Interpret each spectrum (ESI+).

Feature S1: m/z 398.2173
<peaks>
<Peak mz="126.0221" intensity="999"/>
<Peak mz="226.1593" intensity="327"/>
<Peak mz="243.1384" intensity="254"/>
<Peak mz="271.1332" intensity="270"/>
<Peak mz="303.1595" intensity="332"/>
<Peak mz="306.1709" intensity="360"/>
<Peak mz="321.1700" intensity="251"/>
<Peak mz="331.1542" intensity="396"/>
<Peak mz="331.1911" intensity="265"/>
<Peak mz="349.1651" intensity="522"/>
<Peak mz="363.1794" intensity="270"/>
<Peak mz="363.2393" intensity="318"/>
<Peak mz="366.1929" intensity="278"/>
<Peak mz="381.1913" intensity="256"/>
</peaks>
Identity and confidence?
Best ion formula, uncertain: C20H32NO7+. RT 9.1 min.
Fragment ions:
271.1332 = C17H19O3+
303.1595 = C18H23O4+ loss of C2H9NO3
306.1709 = C17H24NO4+ loss of C3H8O3
321.1700 = C18H25O5+ loss of C2H7NO2
331.1542 = C19H23O5+ loss of CH9NO2
349.1651 = C19H25O6+ loss of CH7NO
381.1913 = C20H29O7+ loss of NH3

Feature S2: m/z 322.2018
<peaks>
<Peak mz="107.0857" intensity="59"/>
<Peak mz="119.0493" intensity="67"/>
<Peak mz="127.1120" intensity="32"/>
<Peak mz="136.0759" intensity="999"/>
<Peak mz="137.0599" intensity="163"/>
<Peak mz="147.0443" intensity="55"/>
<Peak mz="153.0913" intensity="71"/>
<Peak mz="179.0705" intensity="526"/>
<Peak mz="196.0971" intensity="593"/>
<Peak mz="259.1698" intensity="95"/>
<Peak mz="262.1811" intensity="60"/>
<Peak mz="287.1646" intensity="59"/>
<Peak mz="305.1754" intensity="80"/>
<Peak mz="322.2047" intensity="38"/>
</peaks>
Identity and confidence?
[M+H]+ of C18H27NO4; a weak lead is methyl (2S)-3-(4-hydroxyphenyl)-2-(octanoylamino)propanoate, CCCCCCCC(=O)NC(Cc1ccc(O)cc1)C(=O)OC or something close to it. Class: Carboxylic acids and derivatives. RT 9.2 min.
Fragment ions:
107.0857 = C8H11+
119.0493 = C8H7O+
136.0759 = C8H10NO+
137.0599 = C8H9O2+
147.0443 = C9H7O2+
153.0913 = C9H13O2+
179.0705 = C10H11O3+
196.0971 = C10H14NO3+
259.1698 = C17H23O2+ loss of CH5NO2
262.1811 = C16H24NO2+ loss of C2H4O2
287.1646 = C18H23O3+ loss of H2O + NH3
305.1754 = C18H25O4+ loss of NH3
322.2047 = C18H28NO4+ precursor
Ranked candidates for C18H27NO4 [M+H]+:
29% methyl (2S)-3-(4-hydroxyphenyl)-2-(octanoylamino)propanoate, CCCCCCCC(=O)NC(Cc1ccc(O)cc1)C(=O)OC
71% other

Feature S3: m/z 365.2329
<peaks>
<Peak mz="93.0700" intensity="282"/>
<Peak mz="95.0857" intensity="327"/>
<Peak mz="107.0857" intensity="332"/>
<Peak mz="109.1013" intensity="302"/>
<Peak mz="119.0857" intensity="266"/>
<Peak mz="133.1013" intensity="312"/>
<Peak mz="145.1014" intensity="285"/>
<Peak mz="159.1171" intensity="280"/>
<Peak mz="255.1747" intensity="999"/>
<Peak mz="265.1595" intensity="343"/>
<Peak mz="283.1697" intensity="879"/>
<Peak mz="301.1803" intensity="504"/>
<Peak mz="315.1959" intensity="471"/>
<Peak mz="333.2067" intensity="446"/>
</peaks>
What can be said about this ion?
Likely formula C21H32O5 ([M+H]+, ion C21H33O5+). RT 9.9 min.
Fragment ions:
93.0700 = C7H9+
95.0857 = C7H11+
107.0857 = C8H11+
109.1013 = C8H13+
119.0857 = C9H11+
133.1013 = C10H13+
145.1014 = C11H13+
159.1171 = C12H15+
255.1747 = C18H23O+
265.1595 = C19H21O+
283.1697 = C19H23O2+ loss of C2H10O3
301.1803 = C19H25O3+ loss of C2H8O2
315.1959 = C20H27O3+ loss of CH6O2
333.2067 = C20H29O4+ loss of CH4O

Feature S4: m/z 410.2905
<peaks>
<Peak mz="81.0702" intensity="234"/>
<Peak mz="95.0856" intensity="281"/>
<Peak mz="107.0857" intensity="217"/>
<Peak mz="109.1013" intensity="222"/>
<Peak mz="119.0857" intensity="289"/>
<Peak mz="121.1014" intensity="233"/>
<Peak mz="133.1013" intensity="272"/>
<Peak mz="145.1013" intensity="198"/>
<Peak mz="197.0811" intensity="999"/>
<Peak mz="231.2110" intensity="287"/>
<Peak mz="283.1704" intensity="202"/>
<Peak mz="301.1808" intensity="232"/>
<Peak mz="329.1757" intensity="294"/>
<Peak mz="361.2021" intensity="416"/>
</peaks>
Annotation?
Likely formula C23H36O5 ([M+NH4]+, ion C23H40NO5+). RT 10.5 min.
Fragment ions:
81.0702 = C6H9+
95.0856 = C7H11+
107.0857 = C8H11+
109.1013 = C8H13+
119.0857 = C9H11+
121.1014 = C9H13+
133.1013 = C10H13+
145.1013 = C11H13+
197.0811 = C10H13O4+
231.2110 = C17H27+

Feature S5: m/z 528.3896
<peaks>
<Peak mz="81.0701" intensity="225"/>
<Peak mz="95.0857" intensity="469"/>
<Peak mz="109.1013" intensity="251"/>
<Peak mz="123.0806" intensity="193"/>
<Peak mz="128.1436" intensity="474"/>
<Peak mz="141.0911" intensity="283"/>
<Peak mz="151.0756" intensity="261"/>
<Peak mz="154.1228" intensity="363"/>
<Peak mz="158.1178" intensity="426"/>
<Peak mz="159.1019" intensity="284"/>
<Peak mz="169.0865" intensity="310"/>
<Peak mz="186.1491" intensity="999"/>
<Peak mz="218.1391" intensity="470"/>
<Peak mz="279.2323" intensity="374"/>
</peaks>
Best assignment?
Likely formula C29H53NO7 ([M+H]+, ion C29H54NO7+). RT 10.5 min.
Fragment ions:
81.0701 = C6H9+
95.0857 = C7H11+
109.1013 = C8H13+
123.0806 = C8H11O+
128.1436 = C8H18N+
141.0911 = C8H13O2+
151.0756 = C9H11O2+
154.1228 = C9H16NO+
158.1178 = C8H16NO2+
159.1019 = C8H15O3+
169.0865 = C9H13O3+
186.1491 = C10H20NO2+
218.1391 = C10H20NO4+
279.2323 = C18H31O2+

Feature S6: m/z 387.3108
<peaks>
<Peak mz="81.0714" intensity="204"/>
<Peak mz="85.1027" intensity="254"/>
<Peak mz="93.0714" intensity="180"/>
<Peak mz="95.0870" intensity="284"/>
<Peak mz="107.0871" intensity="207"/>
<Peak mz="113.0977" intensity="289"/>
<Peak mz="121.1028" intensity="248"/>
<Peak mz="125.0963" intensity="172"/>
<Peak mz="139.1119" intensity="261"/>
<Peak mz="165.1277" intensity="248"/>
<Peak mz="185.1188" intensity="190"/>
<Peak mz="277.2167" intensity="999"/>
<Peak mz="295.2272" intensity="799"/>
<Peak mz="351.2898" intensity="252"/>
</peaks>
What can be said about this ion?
Precursor loses 2 H2O to 351.2898. Fragments with one fitting formula: 165.1277 C11H17O+, 139.1119 C9H15O+, 125.0963 C8H13O+. RT 10.5 min.

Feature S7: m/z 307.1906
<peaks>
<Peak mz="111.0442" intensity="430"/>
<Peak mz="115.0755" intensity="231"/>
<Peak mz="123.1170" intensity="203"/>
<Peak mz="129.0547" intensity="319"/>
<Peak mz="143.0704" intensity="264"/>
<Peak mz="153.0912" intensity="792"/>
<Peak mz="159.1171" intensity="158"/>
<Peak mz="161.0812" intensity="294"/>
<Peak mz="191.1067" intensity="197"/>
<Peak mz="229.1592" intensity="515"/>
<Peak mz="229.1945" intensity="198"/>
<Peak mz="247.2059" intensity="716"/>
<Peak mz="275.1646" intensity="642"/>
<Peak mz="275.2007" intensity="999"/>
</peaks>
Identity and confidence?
Composition C18H27O4+; not identified further. RT 10.8 min.
Fragment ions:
111.0442 = C6H7O2+
115.0755 = C6H11O2+
123.1170 = C9H15+
129.0547 = C6H9O3+
143.0704 = C7H11O3+
153.0912 = C9H13O2+
159.1171 = C12H15+
161.0812 = C7H13O4+
191.1067 = C12H15O2+
229.1592 = C16H21O+ loss of C2H6O3
229.1945 = C17H25+ loss of CH2O4
275.1646 = C17H23O3+ loss of CH4O

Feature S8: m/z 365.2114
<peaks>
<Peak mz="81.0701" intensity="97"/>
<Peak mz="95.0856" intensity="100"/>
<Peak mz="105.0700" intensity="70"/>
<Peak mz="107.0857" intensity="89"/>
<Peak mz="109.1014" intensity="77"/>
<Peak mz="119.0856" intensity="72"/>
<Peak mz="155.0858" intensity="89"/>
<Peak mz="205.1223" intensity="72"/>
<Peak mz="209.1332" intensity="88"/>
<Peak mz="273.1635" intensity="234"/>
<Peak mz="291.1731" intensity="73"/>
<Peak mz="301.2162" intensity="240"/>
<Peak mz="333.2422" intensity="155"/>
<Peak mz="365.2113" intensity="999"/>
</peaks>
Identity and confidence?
Best ion formula, uncertain: C24H29O3+. RT 10.9 min.
Fragment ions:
81.0701 = C6H9+
95.0856 = C7H11+
105.0700 = C8H9+
107.0857 = C8H11+
109.1014 = C8H13+
119.0856 = C9H11+
155.0858 = C12H11+
205.1223 = C13H17O2+
209.1332 = C16H17+
273.1635 = C21H21+ loss of C3H8O3
365.2113 = C24H29O3+ precursor

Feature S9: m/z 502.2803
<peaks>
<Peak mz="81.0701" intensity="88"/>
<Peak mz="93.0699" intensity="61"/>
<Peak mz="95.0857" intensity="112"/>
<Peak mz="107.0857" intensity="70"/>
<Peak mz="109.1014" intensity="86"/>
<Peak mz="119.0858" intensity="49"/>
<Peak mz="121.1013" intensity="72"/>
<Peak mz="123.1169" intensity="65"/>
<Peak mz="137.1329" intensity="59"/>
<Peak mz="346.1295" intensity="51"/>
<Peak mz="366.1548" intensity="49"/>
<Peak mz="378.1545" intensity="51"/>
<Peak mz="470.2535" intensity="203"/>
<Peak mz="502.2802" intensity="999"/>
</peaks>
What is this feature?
Likely formula C28H39NO7 ([M+H]+, ion C28H40NO7+). RT 10.9 min.
Fragment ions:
81.0701 = C6H9+
93.0699 = C7H9+
95.0857 = C7H11+
107.0857 = C8H11+
109.1014 = C8H13+
119.0858 = C9H11+
121.1013 = C9H13+
123.1169 = C9H15+
137.1329 = C10H17+
346.1295 = C18H20NO6+
366.1548 = C18H24NO7+
378.1545 = C19H24NO7+
470.2535 = C27H36NO6+ loss of CH4O
502.2802 = C28H40NO7+ precursor

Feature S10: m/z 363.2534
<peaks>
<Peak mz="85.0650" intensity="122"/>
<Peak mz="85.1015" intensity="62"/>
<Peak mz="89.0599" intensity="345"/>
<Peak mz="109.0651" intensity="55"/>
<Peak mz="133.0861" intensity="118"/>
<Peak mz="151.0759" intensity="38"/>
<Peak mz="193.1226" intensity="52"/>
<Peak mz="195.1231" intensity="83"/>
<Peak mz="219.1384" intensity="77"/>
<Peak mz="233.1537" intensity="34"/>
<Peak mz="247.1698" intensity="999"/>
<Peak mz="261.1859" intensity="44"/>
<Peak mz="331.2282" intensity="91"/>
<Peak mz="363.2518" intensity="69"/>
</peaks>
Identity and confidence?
Likely formula C22H34O4 ([M+H]+, ion C22H35O4+). RT 11.2 min.
Fragment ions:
85.0650 = C5H9O+
85.1015 = C6H13+
109.0651 = C7H9O+
193.1226 = C12H17O2+
219.1384 = C14H19O2+
247.1698 = C16H23O2+
261.1859 = C17H25O2+
331.2282 = C21H31O3+ loss of CH4O
363.2518 = C22H35O4+ precursor

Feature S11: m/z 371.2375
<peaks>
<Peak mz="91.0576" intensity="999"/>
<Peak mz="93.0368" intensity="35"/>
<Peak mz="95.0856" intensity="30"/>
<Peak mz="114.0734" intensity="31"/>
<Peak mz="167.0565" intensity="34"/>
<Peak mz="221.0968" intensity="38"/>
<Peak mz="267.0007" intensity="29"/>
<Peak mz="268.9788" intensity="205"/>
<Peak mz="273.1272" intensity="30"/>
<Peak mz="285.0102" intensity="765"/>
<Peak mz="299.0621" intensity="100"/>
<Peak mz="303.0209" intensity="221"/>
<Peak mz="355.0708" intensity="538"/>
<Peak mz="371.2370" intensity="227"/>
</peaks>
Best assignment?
Reads as siloxane background ion. RT 11.6 min.

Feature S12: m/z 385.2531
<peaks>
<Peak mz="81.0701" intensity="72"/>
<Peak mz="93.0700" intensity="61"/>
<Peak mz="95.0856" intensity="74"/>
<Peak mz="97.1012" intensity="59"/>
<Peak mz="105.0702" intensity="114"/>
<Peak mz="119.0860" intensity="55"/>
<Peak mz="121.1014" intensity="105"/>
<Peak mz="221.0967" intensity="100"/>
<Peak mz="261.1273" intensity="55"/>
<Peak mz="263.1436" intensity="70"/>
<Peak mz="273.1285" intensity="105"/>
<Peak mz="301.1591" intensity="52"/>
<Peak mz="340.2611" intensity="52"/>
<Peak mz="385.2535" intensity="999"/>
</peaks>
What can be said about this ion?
Tentative formulas, best first: C28H33O+ (87% of fragment height). If C28H33O+: peaks explained: 301.1591 C22H21O+, 273.1285 C20H17O+, 263.1436 C19H19O+, 261.1273 C19H17O+, 221.0967 C16H13O+, 121.1014 C9H13+, 119.0860 C9H11+, 105.0702 C8H9+, 97.1012 C7H13+, 95.0856 C7H11+, 93.0700 C7H9+, 81.0701 C6H9+. RT 11.8 min.

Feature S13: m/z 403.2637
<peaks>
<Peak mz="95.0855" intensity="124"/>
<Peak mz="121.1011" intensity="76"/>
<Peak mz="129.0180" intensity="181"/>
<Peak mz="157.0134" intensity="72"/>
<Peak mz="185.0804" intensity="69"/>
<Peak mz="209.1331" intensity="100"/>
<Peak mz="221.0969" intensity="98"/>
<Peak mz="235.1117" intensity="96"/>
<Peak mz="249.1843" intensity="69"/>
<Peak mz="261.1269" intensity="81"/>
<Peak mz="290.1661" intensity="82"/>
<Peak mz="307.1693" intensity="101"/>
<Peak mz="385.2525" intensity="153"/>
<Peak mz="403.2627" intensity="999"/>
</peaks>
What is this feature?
Precursor loses H2O to 385.2525. Fragments with one fitting formula: 157.0134 C6H5O5+, 121.1011 C9H13+, 95.0855 C7H11+. RT 12.2 min.

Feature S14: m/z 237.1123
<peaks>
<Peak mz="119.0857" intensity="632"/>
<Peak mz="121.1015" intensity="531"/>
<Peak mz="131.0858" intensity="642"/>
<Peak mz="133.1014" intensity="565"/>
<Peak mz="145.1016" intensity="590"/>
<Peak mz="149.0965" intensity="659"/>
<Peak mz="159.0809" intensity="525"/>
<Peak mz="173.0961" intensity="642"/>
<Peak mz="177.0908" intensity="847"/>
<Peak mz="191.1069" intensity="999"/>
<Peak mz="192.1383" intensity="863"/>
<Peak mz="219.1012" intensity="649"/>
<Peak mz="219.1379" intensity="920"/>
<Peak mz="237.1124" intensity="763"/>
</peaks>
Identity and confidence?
Likely formula C13H16O4 ([M+H]+, ion C13H17O4+). RT 14.7 min.
Fragment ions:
119.0857 = C9H11+
121.1015 = C9H13+
131.0858 = C10H11+
133.1014 = C10H13+
145.1016 = C11H13+ loss of C2H4O4
149.0965 = C10H13O+ loss of C3H4O3
159.0809 = C11H11O+ loss of C2H6O3
173.0961 = C12H13O+ loss of CH2O2 + H2O
177.0908 = C11H13O2+ loss of C2H4O2
191.1069 = C12H15O2+ loss of CH2O2
219.1012 = C13H15O3+ loss of H2O
237.1124 = C13H17O4+ precursor

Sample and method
Source given for the study: environmental samples
MS platform: Q Exactive
Study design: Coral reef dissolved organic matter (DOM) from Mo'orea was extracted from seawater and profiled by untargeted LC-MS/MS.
This injection: method: Q Exactive LC-MS/MS, PPL extract; material: seawater DOM (PPL extract); setting: coral reef, Mo'orea
Data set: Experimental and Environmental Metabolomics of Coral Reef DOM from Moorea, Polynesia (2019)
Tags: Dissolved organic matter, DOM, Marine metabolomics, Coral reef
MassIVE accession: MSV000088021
